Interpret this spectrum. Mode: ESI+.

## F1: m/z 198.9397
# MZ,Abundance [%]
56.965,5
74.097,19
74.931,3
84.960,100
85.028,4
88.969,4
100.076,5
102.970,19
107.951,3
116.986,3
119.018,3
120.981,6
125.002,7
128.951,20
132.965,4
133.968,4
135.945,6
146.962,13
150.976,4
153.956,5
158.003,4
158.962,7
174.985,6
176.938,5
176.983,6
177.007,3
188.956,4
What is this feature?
Likely inorganic or metal-containing ion. Confidence 0.80. RT = 16 s

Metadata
Species: Mus musculus
Instrument: Q Exactive
Study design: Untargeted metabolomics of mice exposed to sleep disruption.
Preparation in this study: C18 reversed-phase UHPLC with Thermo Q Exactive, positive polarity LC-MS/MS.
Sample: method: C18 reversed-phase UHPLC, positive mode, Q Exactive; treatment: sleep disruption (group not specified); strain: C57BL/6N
Dataset: ONR MouseStudy
Tags: Sleep disruption
